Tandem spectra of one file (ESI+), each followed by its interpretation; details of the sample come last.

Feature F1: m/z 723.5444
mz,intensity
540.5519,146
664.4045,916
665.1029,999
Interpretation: Composition C39H77N2NaO6P+; not identified further. This scan alone may not settle the call. Much of the strong signal is not assigned to this ion. RT 991 s.

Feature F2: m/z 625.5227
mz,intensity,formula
91.0547,278,C7H7+
93.0704,207,C7H9+
95.0860,520,C7H11+
97.1017,178,C7H13+
105.0704,186,C8H9+
107.0862,159,C8H11+
109.1017,287,C8H13+
117.0705,191,C9H9+
119.0862,232,C9H11+
131.0863,287,C10H11+
133.1020,170,C10H13+
145.1020,184,C11H13+
341.3068,999,C21H41O3+
625.5219,499,C41H69O4+ precursor
Interpretation: Tentative composition C41H69O4+. RT 959 s.

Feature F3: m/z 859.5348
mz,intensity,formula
207.9361,22,
283.1758,999,C12H27O7+
577.5164,167,
599.4732,147,
617.4888,23,
673.5399,91,C40H74NaO6+
674.5124,44,
771.4598,44,
772.4881,24,
Interpretation: Tentative composition C43H81NaO13P+. Confidence 0.54. RT 1020 s.

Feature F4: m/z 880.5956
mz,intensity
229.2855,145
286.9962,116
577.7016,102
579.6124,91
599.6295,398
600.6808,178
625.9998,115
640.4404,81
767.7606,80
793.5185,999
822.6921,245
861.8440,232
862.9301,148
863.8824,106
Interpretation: Tentative composition C45H87NO13P+. RT 1034 s.

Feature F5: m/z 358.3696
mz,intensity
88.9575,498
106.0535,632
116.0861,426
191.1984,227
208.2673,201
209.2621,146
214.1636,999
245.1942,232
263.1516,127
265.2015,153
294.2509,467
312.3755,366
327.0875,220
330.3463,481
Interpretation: Tentative composition C22H48NO2+. RT 1016 s.

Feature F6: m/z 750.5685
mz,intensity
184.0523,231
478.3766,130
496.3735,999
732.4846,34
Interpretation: Tentative composition C40H81NO9P+. This scan alone may not settle the call. RT 959 s.

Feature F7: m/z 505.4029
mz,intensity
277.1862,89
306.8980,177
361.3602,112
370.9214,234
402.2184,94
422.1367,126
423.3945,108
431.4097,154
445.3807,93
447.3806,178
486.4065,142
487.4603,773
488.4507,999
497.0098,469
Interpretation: Tentative composition C30H53N2O4+. This scan alone may not settle the call. Much of the strong signal is not assigned to this ion. RT 981 s.

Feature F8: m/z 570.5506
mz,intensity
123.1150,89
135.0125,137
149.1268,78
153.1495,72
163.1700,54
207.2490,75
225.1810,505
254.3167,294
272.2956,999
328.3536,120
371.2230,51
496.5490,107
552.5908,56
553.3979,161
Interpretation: Tentative composition C35H72NO4+. This scan alone may not settle the call. RT 998 s.

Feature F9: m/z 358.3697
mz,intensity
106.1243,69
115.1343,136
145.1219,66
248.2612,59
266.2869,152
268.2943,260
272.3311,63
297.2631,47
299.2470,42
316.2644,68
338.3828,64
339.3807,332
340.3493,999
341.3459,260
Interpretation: Tentative composition C22H48NO2+. RT 993 s.

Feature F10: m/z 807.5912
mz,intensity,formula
184.0326,999,
185.0090,67,C7H5O6+
719.4625,227,
720.4791,158,
Interpretation: Tentatively the lipid PC 34:2;O2 (C42H80NO10P, [M+NH4]+). This scan alone may not settle the call. Confidence 0.68. RT 1033 s.

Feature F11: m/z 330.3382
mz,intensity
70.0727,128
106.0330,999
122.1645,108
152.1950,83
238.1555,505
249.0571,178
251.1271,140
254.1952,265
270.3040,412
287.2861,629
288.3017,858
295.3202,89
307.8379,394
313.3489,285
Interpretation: Tentative composition C20H44NO2+. Much of the strong signal is not assigned to this ion. RT 991 s.

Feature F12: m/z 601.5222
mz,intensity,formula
93.0704,387,C7H9+
95.0861,537,C7H11+
97.1018,160,C7H13+
107.0862,295,C8H11+
109.1018,341,C8H13+
121.1019,278,C9H13+
123.1176,177,C9H15+
135.1176,179,C10H15+
177.1648,102,C13H21+
205.1965,161,C15H25+
239.2383,126,C16H31O+
313.2755,999,C19H37O3+
341.3069,359,C21H41O3+
601.5233,699,C39H69O4+ precursor
Interpretation: Tentative composition C39H69O4+. RT 1004 s.

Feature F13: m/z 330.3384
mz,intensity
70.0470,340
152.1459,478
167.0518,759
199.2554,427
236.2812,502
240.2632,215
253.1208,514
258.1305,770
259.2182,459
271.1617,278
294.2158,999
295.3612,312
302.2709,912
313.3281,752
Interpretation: Tentative composition C20H44NO2+. Much of the strong signal is not assigned to this ion. RT 963 s.

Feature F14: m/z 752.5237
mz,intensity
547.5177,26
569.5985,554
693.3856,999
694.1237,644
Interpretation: Composition C40H76NNaO8P+; not identified further. This scan alone may not settle the call. Much of the strong signal is not assigned to this ion. RT 1005 s.

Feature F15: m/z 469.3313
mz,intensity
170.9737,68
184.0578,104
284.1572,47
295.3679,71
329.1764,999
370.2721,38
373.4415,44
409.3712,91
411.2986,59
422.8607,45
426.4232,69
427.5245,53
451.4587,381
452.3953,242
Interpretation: Tentative composition C28H46NaO4+. This scan alone may not settle the call. Much of the strong signal is not assigned to this ion. RT 989 s.

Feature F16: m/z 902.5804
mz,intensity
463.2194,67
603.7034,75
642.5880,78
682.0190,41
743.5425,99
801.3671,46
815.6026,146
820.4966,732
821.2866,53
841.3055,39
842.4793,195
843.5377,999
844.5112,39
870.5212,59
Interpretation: Tentative composition C47H85NO13P+. This scan alone may not settle the call. RT 962 s.

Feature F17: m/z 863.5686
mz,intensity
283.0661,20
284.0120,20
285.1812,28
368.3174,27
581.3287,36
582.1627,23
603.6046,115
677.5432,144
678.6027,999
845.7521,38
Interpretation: Tentative composition C45H84O13P+. Another ion of the same compound would help confirm this. RT 1025 s.

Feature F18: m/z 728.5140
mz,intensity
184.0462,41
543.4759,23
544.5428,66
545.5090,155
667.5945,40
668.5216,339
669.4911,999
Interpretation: Tentatively the lipid PC 30:1 (C38H74NO8P, [M+Na]+). The selected precursor is its M+2 isotope peak. Confidence 0.62. RT 988 s.

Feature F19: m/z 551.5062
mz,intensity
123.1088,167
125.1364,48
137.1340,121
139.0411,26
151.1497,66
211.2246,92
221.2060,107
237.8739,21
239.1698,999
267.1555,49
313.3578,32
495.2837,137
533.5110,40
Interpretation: Composition C35H67O4+; not identified further. This scan alone may not settle the call. Much of the strong signal is not assigned to this ion. RT 1008 s.

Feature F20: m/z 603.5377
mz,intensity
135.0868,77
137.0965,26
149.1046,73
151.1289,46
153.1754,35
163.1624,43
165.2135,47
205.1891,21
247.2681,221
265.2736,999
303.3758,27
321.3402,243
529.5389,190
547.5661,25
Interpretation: Tentative composition C39H71O4+. This scan alone may not settle the call. Much of the strong signal is not assigned to this ion. RT 1023 s.

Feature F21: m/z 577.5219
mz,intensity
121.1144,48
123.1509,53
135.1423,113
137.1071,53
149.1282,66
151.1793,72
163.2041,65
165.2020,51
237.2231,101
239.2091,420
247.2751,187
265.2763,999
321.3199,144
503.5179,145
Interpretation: Tentative composition C37H69O4+. Much of the strong signal is not assigned to this ion. RT 1019 s.

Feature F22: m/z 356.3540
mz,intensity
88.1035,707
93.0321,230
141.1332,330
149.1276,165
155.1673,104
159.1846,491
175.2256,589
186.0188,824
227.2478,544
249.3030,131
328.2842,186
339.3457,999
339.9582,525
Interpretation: Tentative composition C22H46NO2+. Much of the strong signal is not assigned to this ion. RT 1004 s.

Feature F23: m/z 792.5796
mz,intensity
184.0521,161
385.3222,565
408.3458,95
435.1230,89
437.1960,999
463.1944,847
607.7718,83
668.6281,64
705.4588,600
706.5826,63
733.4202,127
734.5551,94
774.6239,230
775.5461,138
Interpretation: Tentative composition C42H83NO10P+. This scan alone may not settle the call. RT 961 s.

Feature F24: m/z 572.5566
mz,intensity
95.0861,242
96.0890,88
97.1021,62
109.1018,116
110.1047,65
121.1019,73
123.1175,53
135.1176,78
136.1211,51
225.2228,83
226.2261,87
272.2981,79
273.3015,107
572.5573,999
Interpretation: By mass alone: 135.1176 C10H15+, 123.1175 C9H15+, 121.1019 C9H13+, 109.1018 C8H13+, 97.1021 C7H13+, 95.0861 C7H11+. RT 977 s.

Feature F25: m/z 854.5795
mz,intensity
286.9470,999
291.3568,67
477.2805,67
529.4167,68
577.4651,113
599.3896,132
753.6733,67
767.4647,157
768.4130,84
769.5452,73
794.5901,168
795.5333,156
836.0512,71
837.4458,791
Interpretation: Tentative composition C43H85NO13P+. RT 1007 s.

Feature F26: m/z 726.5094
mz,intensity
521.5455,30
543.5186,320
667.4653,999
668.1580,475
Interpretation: Tentative composition C38H74NNaO8P+. This scan alone may not settle the call. RT 984 s.

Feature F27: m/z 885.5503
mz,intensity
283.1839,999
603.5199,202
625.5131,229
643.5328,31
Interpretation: Likely formula C45H83O13P ([M+Na]+, ion C45H83NaO13P+). Confidence 0.74. RT 1023 s.

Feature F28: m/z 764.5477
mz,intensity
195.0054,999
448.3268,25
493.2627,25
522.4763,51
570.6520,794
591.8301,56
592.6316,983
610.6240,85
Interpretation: Tentative composition C40H79NO10P+. This scan alone may not settle the call. Much of the strong signal is not assigned to this ion. RT 979 s.

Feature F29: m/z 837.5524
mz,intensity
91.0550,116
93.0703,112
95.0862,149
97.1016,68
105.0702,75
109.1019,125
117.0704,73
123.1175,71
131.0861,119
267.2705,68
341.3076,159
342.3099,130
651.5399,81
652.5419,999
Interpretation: Composition C46H79NO10P+; not identified further. The selected precursor is its M+1 isotope peak. RT 1019 s.

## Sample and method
Organism: Homo sapiens
Instrument: LTQ Orbitrap Velos
Material: cells
Strain: HEK293T
Time: 48 h
Treatment: viral protein N plasmid
Study: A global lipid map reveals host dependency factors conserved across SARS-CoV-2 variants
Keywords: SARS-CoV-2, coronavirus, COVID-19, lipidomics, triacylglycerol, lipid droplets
